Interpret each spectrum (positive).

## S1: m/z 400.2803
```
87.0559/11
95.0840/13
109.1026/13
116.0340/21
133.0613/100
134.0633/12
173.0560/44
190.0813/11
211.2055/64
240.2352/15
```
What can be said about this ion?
[M+H]+ of C20H37N3O5; a weak lead is CCCCCCCCCCCCCC(=O)NCC(=O)NC(CC(N)=O)C(=O)O or something close to it. Class: Carboxylic acids and derivatives. Confidence 0.65. RT = 3.2 min.
Ranked candidates for C20H37N3O5 [M+H]+: CCCCCCCCCCCCCC(=O)NCC(=O)NC(CC(N)=O)C(=O)O, p=0.65; something else, p=0.35

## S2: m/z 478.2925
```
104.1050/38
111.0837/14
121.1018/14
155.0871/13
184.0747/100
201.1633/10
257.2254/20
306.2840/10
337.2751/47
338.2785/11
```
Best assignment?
Neutral losses: C2H8NO4P to 337.2751. Tentative composition C23H45NO7P+. Class: Glycerophospholipids. Confidence 0.80. RT = 3.4 min

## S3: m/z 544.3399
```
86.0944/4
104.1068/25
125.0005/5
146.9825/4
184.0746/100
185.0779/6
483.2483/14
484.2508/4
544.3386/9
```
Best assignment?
Probably LPC 20:4, C28H50NO7P, as [M+H]+. Confidence 0.88. RT = 3.4 min

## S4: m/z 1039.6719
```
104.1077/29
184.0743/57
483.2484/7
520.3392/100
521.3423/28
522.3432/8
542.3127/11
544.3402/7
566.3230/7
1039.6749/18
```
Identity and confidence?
Tentative composition C52H101N2O14P2+. Much of the strong signal is not assigned to this ion. RT = 3.4 min

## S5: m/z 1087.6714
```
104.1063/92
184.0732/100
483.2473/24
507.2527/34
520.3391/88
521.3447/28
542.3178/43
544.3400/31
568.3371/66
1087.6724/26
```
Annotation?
The ion is C56H101N2O14P2+. This ion alone may not settle the call. Much of the strong signal is not assigned to this ion. RT = 3.4 min

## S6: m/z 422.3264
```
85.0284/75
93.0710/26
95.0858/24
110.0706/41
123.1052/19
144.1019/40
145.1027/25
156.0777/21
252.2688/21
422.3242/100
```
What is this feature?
The ion is C25H44NO4+. Class: Fatty Acyls. A better scan would help confirm this. Confidence 0.95. RT = 3.4 min

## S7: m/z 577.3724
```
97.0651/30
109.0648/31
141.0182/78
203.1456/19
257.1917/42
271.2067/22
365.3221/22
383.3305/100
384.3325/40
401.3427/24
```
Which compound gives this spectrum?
Neutral losses: C6H8O6 to 401.3427. Likely formula C33H52O8 ([M+H]+, ion C33H53O8+). Class: Steroids and steroid derivatives. Confidence 0.85. RT = 3.6 min

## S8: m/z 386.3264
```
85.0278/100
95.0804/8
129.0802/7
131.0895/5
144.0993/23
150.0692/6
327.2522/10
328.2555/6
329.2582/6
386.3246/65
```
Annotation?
Neutral losses: C3H9N to 327.2522. The ion is C22H44NO4+. A better scan would help confirm this. Confidence 0.97. RT = 3.6 min

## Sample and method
Species: Mus musculus
Acquired on: impact
Study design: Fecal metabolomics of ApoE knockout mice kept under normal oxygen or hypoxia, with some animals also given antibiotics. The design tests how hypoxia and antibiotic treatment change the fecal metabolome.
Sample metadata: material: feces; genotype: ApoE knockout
Study: ApoE-Knockout Mice Hypoxia Antibiotics
